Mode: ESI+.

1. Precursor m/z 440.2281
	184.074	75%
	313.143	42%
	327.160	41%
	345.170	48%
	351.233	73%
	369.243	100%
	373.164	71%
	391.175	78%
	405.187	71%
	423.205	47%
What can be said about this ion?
No formula scored well. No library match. Retention 8.2 min.

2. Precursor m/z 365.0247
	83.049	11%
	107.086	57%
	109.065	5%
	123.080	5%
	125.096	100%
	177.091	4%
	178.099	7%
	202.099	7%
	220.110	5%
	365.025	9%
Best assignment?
Small ions: 125.096 C8H13O+, 107.086 C8H11+, 83.049 C5H7O+. Formula candidates: C14H14BrN4O3+, score 0.38; C17H14ClO5S+, score 0.14. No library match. Retention 8.3 min.

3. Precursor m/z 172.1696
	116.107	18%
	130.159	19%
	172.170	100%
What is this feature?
Ion C10H22NO+, likely [M+H]+ of C10H21NO; structure open. Retention 8.2 min.
Possible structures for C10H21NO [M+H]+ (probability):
N,N-Dibutylacetamide, CCCCN(CCCC)C(C)=O: 0.39
other: 0.61
Fragment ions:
172.170 = precursor
130.159 = C8H20N+ (C2H2O lost)
116.107 = C6H14NO+ (C4H8 lost)

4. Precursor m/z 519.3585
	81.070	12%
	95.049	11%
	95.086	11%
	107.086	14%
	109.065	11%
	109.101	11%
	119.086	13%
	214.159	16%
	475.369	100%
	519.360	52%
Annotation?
Tentative composition C33H47N2O3+. Retention 8.2 min.
Fragment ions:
519.360 = precursor
475.369 = C32H47N2O+ (CO2 lost)
214.159 = C15H20N+
119.086 = C9H11+
109.101 = C8H13+
109.065 = C7H9O+
107.086 = C8H11+
95.086 = C7H11+
95.049 = C6H7O+
81.070 = C6H9+

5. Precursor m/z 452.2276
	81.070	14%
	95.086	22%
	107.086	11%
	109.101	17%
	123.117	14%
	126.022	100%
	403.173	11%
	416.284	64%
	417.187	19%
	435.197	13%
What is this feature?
Composition C23H34NO8+; not identified further. This scan alone may not settle the call. Much of the strong signal is not assigned to this ion. Retention 8.3 min.

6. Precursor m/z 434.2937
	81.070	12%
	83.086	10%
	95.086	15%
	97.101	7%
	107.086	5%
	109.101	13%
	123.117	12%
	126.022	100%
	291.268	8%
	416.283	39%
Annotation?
Tentatively the lipid FA 20:1;O amide of taurine (C22H43NO5S, [M+H]+). Retention 8.3 min.
Fragment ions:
416.283 = C22H42NO4S+ (H2O lost)
291.268 = C20H35O+ (C2H9NO4S lost)
126.022 = C2H8NO3S+
123.117 = C9H15+
109.101 = C8H13+
107.086 = C8H11+
97.101 = C7H13+
95.086 = C7H11+
83.086 = C6H11+
81.070 = C6H9+

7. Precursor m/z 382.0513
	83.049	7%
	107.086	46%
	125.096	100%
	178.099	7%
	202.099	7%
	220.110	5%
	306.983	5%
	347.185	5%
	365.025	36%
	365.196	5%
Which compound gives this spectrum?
Neutral losses: NH3 to 365.025. Small ions: 125.096 C8H13O+, 107.086 C8H11+, 83.049 C5H7O+. Formula candidates: C17H17ClNO5S+, score 0.10. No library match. Retention 8.3 min.

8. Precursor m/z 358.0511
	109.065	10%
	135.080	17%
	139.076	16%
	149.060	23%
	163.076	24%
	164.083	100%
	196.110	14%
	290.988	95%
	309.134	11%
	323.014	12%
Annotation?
Neutral losses: H2O + NH3 to 323.014. Small ions: 139.076 C8H11O2+, 135.080 C9H11O+, 109.065 C7H9O+. Formula candidates: C14H17NO6PS+, score 0.29. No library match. Retention 8.2 min.

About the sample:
Source given for the study: Ocean Environmental Samples
Acquired on: Q Exactive
Method: Q Exactive LC-MS
Project: 220420 PlumesBlooms EnvMetabOrbi
Tags: Ocean
